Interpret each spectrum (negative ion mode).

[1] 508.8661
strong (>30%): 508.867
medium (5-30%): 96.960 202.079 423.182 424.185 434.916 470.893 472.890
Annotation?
Reads as inorganic or metal-containing ion.

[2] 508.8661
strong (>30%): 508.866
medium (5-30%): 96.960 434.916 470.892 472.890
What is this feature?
Reads as inorganic or metal-containing ion.

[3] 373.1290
strong (>30%): 301.145 [C18H21O4- (loss of C2O3)] 373.129 [C20H21O7- (precursor)]
medium (5-30%): 202.079 233.118 [C14H17O3- (loss of C6H4O4)]
Which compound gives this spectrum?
C20H21O7-; most likely C20H22O7 as [M-H]-. No structure assigned.
Structure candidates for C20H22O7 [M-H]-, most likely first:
  Tinosporide, CC12CC(c3ccoc3)OC(=O)C1CCC1(C)C2C2OC(=O)C1(O)C1OC21 0.29
  CC1CC(=O)C23COC4OC(C5=CC(=O)OC5=O)CC14C2CCCC31CO1 0.09
  something else 0.62

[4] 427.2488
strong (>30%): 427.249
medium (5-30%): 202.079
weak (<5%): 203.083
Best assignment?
Ion formula probably C26H35O5-.

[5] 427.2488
strong (>30%): 427.250 [C26H35O5- (precursor)]
weak (<5%): 202.079 313.218 [C21H29O2- (loss of C5H6O3)]
Identity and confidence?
Ion formula probably C26H35O5-.

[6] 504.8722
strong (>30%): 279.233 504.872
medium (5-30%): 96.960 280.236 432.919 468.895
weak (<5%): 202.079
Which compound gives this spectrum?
Reads as inorganic or metal-containing ion. This scan alone may not settle the call.

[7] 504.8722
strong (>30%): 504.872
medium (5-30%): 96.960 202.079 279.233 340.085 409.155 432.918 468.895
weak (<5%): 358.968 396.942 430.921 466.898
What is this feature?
Reads as inorganic or metal-containing ion.

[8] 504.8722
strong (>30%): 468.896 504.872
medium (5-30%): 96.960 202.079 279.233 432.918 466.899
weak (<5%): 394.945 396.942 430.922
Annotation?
Reads as inorganic or metal-containing ion.

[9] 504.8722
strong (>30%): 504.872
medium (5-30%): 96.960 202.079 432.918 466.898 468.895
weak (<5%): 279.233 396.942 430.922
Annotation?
Reads as inorganic or metal-containing ion.

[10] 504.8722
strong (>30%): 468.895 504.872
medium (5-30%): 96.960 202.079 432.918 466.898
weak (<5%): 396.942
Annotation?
Reads as inorganic or metal-containing ion.

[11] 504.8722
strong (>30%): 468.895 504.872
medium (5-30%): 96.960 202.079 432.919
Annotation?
Reads as inorganic or metal-containing ion.

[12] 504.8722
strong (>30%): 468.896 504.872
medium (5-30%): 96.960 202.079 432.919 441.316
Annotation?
Reads as inorganic or metal-containing ion.

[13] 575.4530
strong (>30%): 287.223 [C16H31O4-]
medium (5-30%): 241.217 [C15H29O2-]
Best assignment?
Ion formula probably C32H63O8-.

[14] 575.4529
strong (>30%): 287.223 [C16H31O4-]
medium (5-30%): 288.226 350.218 575.453 [C32H63O8- (precursor)]
What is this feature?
Ion formula probably C32H63O8-.

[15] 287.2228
strong (>30%): 287.223 [C16H31O4- (precursor)]
medium (5-30%): 202.079 241.217 [C15H29O2- (loss of CH2O2)]
weak (<5%): 57.034 [C3H5O-] 85.030 [C4H5O2-] 183.175 [C12H23O- (loss of C4H8O3)] 203.081 211.207 [C14H27O- (loss of C2H4O3)] 223.207 [C15H27O- (loss of CH2O2 + H2O)] 239.201 [C15H27O2- (loss of CH4O2)]
Annotation?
The ion is C16H31O4-. Class: Fatty Acyls.

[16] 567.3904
strong (>30%): 279.160 [C16H23O4-]
medium (5-30%): 280.164
weak (<5%): 567.390 [C32H55O8- (precursor)]
Which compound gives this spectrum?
Ion formula probably C32H55O8-.

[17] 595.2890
strong (>30%): 595.289 [C27H48O12P- (precursor)]
medium (5-30%): 152.996 [C3H6O5P-] 202.079 241.012 [C6H10O8P-] 279.233 [C18H31O2-]
Best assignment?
Probably LPI 18:2, C27H49O12P, as [M-H]-.

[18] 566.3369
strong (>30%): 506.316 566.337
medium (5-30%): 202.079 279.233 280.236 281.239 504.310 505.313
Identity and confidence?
The ion is C27H51NO9P-. What was isolated is the M+2 isotope of that ion.

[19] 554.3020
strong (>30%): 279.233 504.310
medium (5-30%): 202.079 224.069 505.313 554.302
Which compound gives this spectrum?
Ion formula probably C26H50ClNO7P-.
